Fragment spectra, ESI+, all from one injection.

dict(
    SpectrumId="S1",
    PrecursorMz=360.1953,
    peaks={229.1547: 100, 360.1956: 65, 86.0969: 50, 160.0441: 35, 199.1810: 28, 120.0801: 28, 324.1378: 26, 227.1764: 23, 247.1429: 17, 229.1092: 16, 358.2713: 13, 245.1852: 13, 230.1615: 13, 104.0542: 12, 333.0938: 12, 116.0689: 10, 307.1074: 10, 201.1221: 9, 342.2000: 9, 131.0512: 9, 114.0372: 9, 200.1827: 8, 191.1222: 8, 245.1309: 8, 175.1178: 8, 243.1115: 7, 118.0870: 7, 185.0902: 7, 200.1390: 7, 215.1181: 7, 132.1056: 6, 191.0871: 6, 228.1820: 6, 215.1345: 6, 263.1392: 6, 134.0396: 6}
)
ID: Ion C16H30N3O4S+, likely [M+H]+ of C16H29N3O4S; structure open. A better scan would help confirm this. Confidence 0.89. Retention 184 s.

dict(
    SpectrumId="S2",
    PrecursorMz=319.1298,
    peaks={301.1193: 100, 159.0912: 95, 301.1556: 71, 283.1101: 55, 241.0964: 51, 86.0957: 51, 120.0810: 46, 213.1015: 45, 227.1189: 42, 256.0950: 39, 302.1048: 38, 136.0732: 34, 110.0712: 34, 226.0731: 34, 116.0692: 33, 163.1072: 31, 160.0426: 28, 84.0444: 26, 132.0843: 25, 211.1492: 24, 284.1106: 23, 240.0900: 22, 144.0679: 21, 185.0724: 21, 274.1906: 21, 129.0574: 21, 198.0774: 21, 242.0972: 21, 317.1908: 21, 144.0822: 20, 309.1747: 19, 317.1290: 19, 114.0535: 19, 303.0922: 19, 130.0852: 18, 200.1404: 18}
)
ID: Best ion formula, uncertain: C16H19N2O5+. The call may need more than this one scan. Confidence 0.58. Retention 184 s.

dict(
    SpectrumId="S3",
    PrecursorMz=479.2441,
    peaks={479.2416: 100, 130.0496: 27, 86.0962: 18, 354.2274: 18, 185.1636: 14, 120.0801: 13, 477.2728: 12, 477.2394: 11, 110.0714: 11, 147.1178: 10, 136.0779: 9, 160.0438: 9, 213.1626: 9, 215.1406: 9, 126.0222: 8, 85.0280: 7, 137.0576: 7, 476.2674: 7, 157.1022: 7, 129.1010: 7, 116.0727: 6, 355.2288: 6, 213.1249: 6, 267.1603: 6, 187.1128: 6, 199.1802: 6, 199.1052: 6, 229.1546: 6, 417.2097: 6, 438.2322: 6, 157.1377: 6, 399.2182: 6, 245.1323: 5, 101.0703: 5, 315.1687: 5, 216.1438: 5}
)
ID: Low-mass fragments fit 101.0703 C4H9N2O+, 86.0962 C5H12N+. Often a marker: 86.0962 (leucine or isoleucine immonium); isomers are possible. Retention 185 s.

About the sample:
Species: Mus musculus
MS platform: maXis
This injection: time: 11 months; material: feces; method: reverse phase C18, ESI positive, maXis Impact HD; antibiotics: ampicillin, vancomycin, neomycin, metronidazole; strain: C57Bl/6; health: NASH, obesity, HCC,CD8KO, ABX; treatment: high-fat diet; extract: ethanol-water (9:1); genotype: Cd8a knockout
Project: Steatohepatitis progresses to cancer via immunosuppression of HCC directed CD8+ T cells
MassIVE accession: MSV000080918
